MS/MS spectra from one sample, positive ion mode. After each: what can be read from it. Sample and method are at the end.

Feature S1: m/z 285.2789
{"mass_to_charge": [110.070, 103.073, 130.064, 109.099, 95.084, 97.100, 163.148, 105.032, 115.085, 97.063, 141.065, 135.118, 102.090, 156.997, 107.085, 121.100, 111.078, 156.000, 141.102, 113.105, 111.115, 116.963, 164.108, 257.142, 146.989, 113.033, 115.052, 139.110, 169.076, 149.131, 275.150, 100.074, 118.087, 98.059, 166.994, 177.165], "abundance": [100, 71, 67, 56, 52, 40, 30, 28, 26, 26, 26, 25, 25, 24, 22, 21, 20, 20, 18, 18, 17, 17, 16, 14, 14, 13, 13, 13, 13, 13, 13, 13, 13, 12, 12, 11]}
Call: Best ion formula, uncertain: C18H37O2+. Some main peaks are unassigned, so the spectrum may be mixed. Retention 98 s.

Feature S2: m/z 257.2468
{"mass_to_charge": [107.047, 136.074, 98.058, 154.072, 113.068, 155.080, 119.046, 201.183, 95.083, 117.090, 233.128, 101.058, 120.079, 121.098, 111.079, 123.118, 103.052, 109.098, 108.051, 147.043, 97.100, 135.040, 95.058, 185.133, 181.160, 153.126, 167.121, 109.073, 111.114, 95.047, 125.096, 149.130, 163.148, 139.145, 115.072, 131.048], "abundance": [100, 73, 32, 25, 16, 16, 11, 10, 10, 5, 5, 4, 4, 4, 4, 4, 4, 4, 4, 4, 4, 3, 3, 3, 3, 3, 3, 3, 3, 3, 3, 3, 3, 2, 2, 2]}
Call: Best ion formula, uncertain: C16H33O2+. This scan alone may not settle the call. Some main peaks are unassigned, so the spectrum may be mixed. Retention 101 s.

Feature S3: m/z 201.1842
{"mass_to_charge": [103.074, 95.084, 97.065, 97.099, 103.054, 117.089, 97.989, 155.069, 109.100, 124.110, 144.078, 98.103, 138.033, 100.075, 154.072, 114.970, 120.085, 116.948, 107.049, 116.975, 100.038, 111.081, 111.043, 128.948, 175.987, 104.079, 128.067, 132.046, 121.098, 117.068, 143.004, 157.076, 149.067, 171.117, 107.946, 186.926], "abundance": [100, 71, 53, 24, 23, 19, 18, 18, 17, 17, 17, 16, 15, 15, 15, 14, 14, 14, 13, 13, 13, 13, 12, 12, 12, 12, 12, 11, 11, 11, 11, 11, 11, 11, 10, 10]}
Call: Best ion formula, uncertain: C12H25O2+. Some main peaks are unassigned, so the spectrum may be mixed. Retention 175 s.

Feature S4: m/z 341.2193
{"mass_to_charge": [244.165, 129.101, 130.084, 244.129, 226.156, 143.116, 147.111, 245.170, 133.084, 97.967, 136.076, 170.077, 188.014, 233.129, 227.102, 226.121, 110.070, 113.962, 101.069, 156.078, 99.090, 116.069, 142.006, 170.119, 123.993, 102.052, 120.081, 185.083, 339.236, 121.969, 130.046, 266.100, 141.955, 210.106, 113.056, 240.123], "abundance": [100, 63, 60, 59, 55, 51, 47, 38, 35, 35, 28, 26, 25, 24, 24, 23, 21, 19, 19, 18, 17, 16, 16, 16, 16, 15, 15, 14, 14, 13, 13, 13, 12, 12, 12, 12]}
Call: Tentatively prolylprolyllysine, NCCCCC(NC(=O)C1CCCN1C(=O)C1CCCN1)C(=O)O or a related isomer (C16H28N4O4, [M+H]+). This scan alone may not settle the call. (p = 0.58). Retention 210 s.
Structure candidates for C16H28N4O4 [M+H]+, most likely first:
prolylprolyllysine, NCCCCC(NC(=O)C1CCCN1C(=O)C1CCCN1)C(=O)O 6%
Pro-Lys-Pro, NCCCCC(NC(=O)C1CCCN1)C(=O)N1CCCC1C(=O)O 5%
none of these 89%
Peak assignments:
244.165 C11H22N3O3+
227.102 C10H15N2O4+
226.121 C15H16NO+
156.078 C11H10N+
147.111 C6H15N2O2+
143.116 C7H15N2O+
136.076 C8H10NO+
130.084 C6H12NO2+
129.101 C6H13N2O+
120.081 C8H10N+
116.069 C5H10NO2+
110.070 C5H8N3+
101.069 C4H9N2O+
99.090 C5H11N2+

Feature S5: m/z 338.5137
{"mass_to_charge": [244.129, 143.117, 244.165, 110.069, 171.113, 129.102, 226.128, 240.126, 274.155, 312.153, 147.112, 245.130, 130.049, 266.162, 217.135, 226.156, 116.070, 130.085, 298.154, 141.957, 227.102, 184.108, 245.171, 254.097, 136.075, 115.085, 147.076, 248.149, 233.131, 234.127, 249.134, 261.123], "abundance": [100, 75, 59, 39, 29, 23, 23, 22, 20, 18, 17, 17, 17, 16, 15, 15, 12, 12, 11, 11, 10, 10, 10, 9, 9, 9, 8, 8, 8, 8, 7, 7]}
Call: Small ions: 116.070 C5H10NO2+, 115.085 C5H11N2O+. No confident formula. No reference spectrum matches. Retention 217 s.

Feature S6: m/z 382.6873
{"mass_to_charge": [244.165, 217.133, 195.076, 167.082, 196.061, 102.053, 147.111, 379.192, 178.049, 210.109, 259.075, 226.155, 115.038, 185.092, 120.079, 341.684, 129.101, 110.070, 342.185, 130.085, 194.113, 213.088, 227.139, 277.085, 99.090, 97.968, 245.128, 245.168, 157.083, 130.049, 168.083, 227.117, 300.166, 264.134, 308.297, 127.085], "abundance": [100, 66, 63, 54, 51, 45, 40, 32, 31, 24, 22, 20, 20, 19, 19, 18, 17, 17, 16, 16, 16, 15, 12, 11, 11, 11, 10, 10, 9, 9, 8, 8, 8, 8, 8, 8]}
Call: Small ions: 102.053 C4H8NO2+, 99.090 C5H11N2+. No confident formula. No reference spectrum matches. Retention 218 s.

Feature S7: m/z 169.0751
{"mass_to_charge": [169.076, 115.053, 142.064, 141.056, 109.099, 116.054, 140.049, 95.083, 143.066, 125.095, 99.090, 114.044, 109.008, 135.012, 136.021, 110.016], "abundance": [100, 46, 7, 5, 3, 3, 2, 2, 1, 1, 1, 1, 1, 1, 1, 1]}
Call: Tentatively Norharman, c1ccc2c(c1)[nH]c1cnccc12 (C11H8N2, [M+H]+). Likely class: Indoles and derivatives. This scan alone may not settle the call. (p = 0.58). Retention 222 s.
Structure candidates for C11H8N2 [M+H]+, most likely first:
Norharman, c1ccc2c(c1)[nH]c1cnccc12 58%
Carboline, c1ccc2c(c1)[nH]c1ncccc12 4%
none of these 38%
Peak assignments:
169.076 C11H9N2+ (precursor)
142.064 C10H8N+
140.049 C10H6N+
115.053 C9H7+

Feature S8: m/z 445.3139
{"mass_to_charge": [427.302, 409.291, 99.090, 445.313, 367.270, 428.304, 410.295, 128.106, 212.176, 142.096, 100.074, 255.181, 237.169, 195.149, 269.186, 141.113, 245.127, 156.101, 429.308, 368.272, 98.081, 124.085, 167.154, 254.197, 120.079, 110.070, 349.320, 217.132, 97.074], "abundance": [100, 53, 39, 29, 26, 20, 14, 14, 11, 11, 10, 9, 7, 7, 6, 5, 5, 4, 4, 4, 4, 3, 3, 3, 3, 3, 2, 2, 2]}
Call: Best ion formula, uncertain: C20H41N6O5+. This ion alone may not settle the call. (p = 0.76). Retention 275 s.
Peak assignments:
445.313 C20H41N6O5+ (precursor)
427.302 C20H39N6O4+
409.291 C20H37N6O3+
367.270 C19H35N4O3+
195.149 C11H19N2O+
156.101 C8H14NO2+
142.096 C6H12N3O+
141.113 C6H13N4+
128.106 C7H14NO+
100.074 C5H10NO+
99.090 C5H11N2+

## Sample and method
Source: Xenorhabdus
Instrument: impact
Study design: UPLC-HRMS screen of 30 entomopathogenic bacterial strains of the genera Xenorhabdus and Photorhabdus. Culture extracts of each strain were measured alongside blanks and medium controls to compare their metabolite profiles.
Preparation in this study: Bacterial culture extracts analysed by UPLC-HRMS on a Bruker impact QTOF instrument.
Study: Xenorhabdus Photorhabdus GoetheUni
Tags: Xenorhabdus, Photorhabus
